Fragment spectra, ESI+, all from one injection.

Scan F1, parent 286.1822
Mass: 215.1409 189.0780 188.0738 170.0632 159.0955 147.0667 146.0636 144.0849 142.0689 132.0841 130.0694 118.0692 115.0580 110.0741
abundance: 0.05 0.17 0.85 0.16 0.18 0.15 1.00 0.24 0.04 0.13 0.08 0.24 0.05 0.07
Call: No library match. Candidate ion formulas, none certain: C15H28NO2S+ (70% of fragment height). Retention time: 73 s.

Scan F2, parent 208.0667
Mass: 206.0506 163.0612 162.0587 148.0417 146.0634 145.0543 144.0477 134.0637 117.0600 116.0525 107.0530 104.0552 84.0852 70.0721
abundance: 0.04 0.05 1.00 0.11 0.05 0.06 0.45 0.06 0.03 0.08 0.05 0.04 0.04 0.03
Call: Ion formula probably C7H14NO4S+. A better scan would help confirm this. (p = 0.51). Retention time: 87 s.
Peak assignments: 162.0587 C6H12NO2S+ (loss of CH2O2) | 146.0634 C6H12NOS+ (loss of CH2O3) | 144.0477 C6H10NOS+ (loss of CH2O2 + H2O) | 134.0637 C5H12NOS+ (loss of C2H2O3) | 116.0525 C5H10NS+ (loss of C2H4O4) | 107.0530 C4H11OS+ (loss of C3H3NO3)

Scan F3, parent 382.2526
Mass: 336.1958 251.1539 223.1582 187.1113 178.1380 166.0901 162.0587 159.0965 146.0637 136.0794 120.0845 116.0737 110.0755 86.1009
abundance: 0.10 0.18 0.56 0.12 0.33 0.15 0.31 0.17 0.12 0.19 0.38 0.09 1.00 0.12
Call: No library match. Formula: undetermined. Retention time: 190 s.

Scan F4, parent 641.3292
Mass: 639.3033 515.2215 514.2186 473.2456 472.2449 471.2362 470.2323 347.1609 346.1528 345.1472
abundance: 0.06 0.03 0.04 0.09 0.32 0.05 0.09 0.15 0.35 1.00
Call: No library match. Candidate ion formulas, none certain: C29H50N2NaO12+ (93% of fragment height). Retention time: 261 s.

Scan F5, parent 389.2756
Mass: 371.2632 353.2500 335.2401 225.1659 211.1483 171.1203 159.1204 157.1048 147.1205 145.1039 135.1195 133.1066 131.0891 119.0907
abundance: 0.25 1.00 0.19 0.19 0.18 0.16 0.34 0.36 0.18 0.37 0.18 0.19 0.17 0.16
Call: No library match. Formula: undetermined. Precursor loses H2O to 371.2632. Retention time: 269 s.

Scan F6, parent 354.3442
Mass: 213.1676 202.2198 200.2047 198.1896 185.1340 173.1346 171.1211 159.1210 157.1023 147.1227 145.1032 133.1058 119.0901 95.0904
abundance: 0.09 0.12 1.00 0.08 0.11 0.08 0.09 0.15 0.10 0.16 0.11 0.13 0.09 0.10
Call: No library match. Formula: undetermined. Retention time: 294 s.

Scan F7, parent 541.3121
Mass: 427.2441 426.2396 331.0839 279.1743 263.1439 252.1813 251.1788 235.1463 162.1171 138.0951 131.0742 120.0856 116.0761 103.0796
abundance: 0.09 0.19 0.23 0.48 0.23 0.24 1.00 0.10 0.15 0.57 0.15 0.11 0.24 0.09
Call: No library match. Formula: undetermined. Retention time: 314 s.

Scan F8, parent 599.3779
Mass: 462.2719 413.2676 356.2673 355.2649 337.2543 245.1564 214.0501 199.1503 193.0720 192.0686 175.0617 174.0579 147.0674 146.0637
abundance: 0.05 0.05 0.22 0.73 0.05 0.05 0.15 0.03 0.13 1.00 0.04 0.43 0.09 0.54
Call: Ion C34H51N2O7+, likely [M+NH4]+ of C34H47NO7; structure open. A better scan would help confirm this. (p = 0.89). Retention time: 378 s.
Candidates for C34H47NO7 [M+NH4]+, with the chance of each: CC(CCC(=O)O)C1CCC2C3C(O)CC4CC(OC(=O)CC5C(=O)Nc6ccccc65)CCC4(C)C3CC(O)C12C (in silico) 0.12 | other 0.88
Peak assignments: 355.2649 C24H35O2+ | 337.2543 C24H33O+ | 245.1564 C16H21O2+ | 214.0501 C12H8NO3+

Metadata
Organism: Mus musculus
MS platform: impact
This injection: treatment: Trypanosoma cruzi infection (CL+Luc); extract: 50% methanol; latitude and longitude as deposited: 32.84 N, 117.26 W; health: Chagas disease (infected); infection phase: post; time: day 14 post-infection; material: feces; method: LC-MS C18 positive ESI, maXis Impact
MassIVE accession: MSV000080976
